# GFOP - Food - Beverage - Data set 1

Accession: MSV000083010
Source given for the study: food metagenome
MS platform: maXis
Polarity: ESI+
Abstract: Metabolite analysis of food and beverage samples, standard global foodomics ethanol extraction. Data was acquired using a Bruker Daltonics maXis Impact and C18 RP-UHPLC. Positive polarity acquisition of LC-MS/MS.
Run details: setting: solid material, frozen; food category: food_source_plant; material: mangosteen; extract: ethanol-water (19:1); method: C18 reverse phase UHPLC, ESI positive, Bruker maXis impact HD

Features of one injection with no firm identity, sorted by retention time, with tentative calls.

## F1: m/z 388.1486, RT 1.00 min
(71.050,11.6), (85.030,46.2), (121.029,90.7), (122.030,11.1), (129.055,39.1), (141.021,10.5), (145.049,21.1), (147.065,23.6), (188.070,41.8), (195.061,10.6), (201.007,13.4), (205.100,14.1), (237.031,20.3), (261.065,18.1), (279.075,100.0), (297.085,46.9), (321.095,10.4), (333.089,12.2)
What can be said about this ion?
Neutral losses: C3H9NO2 to 297.085. Fragments with one fitting formula: 129.055 C6H9O3+, 71.050 C4H7O+. No confident formula. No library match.

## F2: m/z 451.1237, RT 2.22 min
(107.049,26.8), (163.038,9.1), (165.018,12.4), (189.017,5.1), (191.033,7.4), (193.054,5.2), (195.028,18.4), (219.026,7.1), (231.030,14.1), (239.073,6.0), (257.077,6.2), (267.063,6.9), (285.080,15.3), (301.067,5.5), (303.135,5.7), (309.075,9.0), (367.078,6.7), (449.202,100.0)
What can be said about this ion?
Ion formula C21H23O11+; adduct and structure open.

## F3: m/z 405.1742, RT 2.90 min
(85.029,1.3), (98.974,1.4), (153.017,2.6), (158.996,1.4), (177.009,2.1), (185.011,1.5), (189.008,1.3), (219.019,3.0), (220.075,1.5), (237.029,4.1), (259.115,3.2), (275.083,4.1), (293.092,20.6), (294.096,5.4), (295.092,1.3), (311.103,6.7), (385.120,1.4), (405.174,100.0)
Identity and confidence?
Ion formula C16H30NaO10+; adduct and structure open. Another ion of the same compound would help confirm this.

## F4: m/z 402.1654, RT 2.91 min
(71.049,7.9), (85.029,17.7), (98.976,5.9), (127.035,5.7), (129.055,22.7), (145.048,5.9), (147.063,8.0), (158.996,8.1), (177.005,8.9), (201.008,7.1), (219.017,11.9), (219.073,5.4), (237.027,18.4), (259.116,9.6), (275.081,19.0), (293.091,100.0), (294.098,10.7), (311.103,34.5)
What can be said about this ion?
Fragments with one fitting formula: 129.055 C6H9O3+, 71.049 C4H7O+. No confident formula. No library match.

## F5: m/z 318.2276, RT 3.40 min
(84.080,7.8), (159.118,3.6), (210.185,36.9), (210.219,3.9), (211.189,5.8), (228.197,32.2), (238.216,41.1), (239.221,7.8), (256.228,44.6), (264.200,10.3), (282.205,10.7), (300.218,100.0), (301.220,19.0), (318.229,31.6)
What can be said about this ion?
Ion C16H32NO5+, likely [M+H]+ of C16H31NO5; structure open.
Peaks:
- m/z 84.080 C5H10N+
- m/z 210.185 C13H24NO+
- m/z 228.197 C13H26NO2+ (C3H6O3 lost)
- m/z 238.216 C15H28NO+ (CH4O4 lost)
- m/z 300.218 C16H30NO4+ (H2O lost)
- m/z 318.229 precursor

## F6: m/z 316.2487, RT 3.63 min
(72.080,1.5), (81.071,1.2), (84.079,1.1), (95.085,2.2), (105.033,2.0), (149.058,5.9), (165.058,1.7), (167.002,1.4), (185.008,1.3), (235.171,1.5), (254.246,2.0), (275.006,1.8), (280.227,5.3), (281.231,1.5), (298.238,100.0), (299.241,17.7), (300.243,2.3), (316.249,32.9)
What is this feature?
Tentative composition C17H34NO4+. This spectrum alone may not be enough to confirm it.
Peaks:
- m/z 280.227 C17H30NO2+ (2 H2O lost)
- m/z 298.238 C17H32NO3+ (H2O lost)
- m/z 316.249 precursor

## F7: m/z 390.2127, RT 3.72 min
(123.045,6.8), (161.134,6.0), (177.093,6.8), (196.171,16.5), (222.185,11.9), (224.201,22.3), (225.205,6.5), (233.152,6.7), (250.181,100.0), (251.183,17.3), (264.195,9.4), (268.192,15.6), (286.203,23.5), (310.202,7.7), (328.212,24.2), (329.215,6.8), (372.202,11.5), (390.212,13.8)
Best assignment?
Neutral losses: H2O to 372.202. No confident formula. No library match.

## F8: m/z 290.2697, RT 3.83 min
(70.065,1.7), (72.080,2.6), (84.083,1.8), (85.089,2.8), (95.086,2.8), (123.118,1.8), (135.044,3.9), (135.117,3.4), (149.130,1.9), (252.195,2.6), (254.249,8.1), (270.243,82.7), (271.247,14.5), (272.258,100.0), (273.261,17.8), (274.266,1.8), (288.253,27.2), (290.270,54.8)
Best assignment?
Tentative composition C16H36NO3+.

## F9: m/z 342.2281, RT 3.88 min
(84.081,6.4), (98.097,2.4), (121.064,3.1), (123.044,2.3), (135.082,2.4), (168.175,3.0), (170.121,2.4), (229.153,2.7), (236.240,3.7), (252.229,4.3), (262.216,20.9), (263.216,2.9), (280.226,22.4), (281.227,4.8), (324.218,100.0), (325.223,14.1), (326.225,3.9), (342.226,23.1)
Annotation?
Neutral losses: H2O to 324.218. Ranked ion formulas (unconfirmed): C18H32NO5+ (58% of fragment height). The first would be C18H31NO5 as [M+H]+. If C18H32NO5+: fragment formulas: 324.218 C18H30NO4+, 280.226 C17H30NO2+, 262.216 C17H28NO+, 84.081 C5H10N+. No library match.

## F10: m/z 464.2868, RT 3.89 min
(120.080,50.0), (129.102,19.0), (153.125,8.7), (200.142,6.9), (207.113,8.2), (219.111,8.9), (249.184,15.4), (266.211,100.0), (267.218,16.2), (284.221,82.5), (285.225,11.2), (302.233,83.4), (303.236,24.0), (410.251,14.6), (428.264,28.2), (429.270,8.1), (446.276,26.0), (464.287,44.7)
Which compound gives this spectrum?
Tentative composition C22H42NO9+.
Peaks:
- m/z 120.080 C8H10N+
- m/z 200.142 C14H18N+
- m/z 249.184 C16H25O2+
- m/z 266.211 C16H28NO2+
- m/z 284.221 C16H30NO3+
- m/z 302.233 C16H32NO4+
- m/z 428.264 C22H38NO7+ (2 H2O lost)
- m/z 446.276 C22H40NO8+ (H2O lost)
- m/z 464.287 precursor

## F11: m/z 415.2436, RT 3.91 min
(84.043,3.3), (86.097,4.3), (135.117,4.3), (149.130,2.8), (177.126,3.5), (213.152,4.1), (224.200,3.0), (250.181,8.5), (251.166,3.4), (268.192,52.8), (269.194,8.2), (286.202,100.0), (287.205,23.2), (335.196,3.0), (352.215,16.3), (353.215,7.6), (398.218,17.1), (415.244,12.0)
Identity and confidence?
Neutral losses: C5H7NO3 to 286.202. No confident formula. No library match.

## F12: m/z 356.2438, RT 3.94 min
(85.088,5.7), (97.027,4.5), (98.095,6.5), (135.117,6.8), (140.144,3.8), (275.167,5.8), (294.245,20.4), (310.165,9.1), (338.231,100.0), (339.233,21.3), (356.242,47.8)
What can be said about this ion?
Tentative composition C19H34NO5+.
Peaks:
- m/z 135.117 C10H15+
- m/z 338.231 C19H32NO4+ (H2O lost)
- m/z 356.242 precursor

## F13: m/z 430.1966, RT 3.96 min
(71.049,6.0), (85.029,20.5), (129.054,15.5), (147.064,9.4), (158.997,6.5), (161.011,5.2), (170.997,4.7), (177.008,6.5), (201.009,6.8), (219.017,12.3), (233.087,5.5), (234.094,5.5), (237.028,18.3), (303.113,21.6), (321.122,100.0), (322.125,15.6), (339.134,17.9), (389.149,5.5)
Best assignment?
Fragments with one fitting formula: 85.029 C4H5O2+, 71.049 C4H7O+. No confident formula. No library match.

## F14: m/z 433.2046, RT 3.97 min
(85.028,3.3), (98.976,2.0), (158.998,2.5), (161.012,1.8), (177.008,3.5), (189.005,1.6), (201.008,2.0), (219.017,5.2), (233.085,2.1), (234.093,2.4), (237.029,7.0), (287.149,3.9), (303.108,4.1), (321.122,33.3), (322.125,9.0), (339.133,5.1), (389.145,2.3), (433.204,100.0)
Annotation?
Tentative composition C18H34NaO10+. Another ion of the same compound would help confirm this.

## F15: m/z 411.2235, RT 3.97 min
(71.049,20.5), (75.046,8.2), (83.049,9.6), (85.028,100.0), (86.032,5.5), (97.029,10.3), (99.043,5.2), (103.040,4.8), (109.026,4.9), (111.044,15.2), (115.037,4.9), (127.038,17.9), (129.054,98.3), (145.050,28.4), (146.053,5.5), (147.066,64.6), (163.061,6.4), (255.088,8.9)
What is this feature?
Tentative composition C18H35O10+.
Peaks:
- m/z 71.049 C4H7O+
- m/z 83.049 C5H7O+
- m/z 85.028 C4H5O2+
- m/z 97.029 C5H5O2+
- m/z 99.043 C5H7O2+
- m/z 103.040 C4H7O3+
- m/z 111.044 C6H7O2+
- m/z 127.038 C6H7O3+
- m/z 129.054 C6H9O3+
- m/z 145.050 C6H9O4+
- m/z 147.066 C6H11O4+
- m/z 163.061 C6H11O5+

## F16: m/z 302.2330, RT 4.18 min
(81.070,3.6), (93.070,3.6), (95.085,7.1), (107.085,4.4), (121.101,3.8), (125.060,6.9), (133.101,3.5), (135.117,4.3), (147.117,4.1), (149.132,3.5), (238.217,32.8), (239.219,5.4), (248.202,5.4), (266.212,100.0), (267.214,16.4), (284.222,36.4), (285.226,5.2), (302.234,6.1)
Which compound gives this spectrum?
Tentative composition C16H32NO4+. This spectrum alone may not be enough to confirm it.
Peaks:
- m/z 95.085 C7H11+
- m/z 107.085 C8H11+
- m/z 125.060 C7H9O2+
- m/z 135.117 C10H15+
- m/z 147.117 C11H15+
- m/z 238.217 C15H28NO+ (CH2O2 + H2O lost)
- m/z 248.202 C16H26NO+ (3 H2O lost)
- m/z 266.212 C16H28NO2+ (2 H2O lost)
- m/z 284.222 C16H30NO3+ (H2O lost)
- m/z 302.234 precursor

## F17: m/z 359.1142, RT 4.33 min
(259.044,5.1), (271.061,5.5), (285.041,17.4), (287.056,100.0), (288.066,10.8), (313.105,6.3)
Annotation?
Ranked ion formulas (unconfirmed): C20H15N4O3+ (81% of fragment height). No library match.

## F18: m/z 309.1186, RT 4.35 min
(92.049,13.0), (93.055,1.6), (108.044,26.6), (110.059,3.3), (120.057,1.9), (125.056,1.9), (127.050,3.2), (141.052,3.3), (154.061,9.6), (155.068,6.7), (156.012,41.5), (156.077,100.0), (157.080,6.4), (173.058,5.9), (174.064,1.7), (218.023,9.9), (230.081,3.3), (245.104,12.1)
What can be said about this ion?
Fragments with one fitting formula: 156.077 C6H10N3O2+, 154.061 C6H8N3O2+, 108.044 C6H6NO+, 92.049 C6H6N+. No confident formula. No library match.

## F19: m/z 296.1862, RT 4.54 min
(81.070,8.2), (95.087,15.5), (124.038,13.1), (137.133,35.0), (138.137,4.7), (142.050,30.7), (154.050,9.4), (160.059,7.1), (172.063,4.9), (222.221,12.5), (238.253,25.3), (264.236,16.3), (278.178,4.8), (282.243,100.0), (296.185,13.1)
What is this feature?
Tentative composition C16H26NO4+. Some main peaks are unassigned, so the spectrum may be mixed.

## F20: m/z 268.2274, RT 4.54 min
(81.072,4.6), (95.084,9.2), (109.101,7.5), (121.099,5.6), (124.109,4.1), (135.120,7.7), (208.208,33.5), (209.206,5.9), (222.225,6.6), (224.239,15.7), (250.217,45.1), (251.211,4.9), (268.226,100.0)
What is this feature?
Ion formula C16H30NO2+; adduct and structure open.

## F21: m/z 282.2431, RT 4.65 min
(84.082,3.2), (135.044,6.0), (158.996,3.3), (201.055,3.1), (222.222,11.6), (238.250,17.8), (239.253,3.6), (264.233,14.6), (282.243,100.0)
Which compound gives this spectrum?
Tentative composition C17H32NO2+.

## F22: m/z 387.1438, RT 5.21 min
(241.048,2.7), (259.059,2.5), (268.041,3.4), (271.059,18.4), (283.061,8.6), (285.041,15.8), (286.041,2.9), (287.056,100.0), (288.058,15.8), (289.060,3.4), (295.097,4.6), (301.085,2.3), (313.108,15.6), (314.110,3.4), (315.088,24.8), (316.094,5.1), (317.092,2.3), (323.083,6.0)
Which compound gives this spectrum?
Tentative composition C21H23O7+.
Structure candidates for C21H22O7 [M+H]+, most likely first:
- (8,9,10-trimethoxy-6-oxobenzo[c]chromen-3-yl) pentanoate, CCCCC(=O)Oc1ccc2c(c1)oc(=O)c1cc(OC)c(OC)c(OC)c12 0.16
- something else 0.84
Peaks:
- m/z 283.061 C16H11O5+
- m/z 287.056 C15H11O6+
- m/z 295.097 C18H15O4+ (C3H8O3 lost)
- m/z 313.108 C18H17O5+ (C3H6O2 lost)

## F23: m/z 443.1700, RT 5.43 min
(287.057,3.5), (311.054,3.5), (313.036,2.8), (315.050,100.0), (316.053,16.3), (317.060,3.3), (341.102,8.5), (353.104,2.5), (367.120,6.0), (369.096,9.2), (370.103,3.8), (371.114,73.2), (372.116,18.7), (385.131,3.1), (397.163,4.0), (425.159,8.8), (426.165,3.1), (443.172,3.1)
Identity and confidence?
Ion C24H27O8+, likely [M+H]+ of C24H26O8; structure open.

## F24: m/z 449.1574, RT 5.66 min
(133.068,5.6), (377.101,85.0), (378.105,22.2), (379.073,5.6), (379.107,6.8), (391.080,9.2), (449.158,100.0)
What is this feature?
Tentative composition C24H26NaO7+.
Peaks:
- m/z 391.080 C20H16NaO7+ (C4H10 lost)
- m/z 449.158 precursor

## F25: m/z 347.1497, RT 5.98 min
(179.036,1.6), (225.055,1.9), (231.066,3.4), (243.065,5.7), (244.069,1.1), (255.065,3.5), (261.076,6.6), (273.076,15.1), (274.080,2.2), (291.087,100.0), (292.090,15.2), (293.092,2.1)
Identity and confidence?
Ion C19H23O6+, likely [M+H]+ of C19H22O6; structure open.
Structure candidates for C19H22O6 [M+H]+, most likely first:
- COc1cc2oc3c(c(=O)c2c(O)c1CC=C(C)C)CC(O)C(O)C3 0.24
- C=CC(C)(C)c1c(O)c(C=CC(=O)O)c(O)c2c1OC(C)(C)CC2=O 0.03
- something else 0.73
Peaks:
- m/z 243.065 C14H11O4+
- m/z 261.076 C14H13O5+ (C5H10O lost)
- m/z 273.076 C15H13O5+ (C4H10O lost)
- m/z 291.087 C15H15O6+ (C4H8 lost)
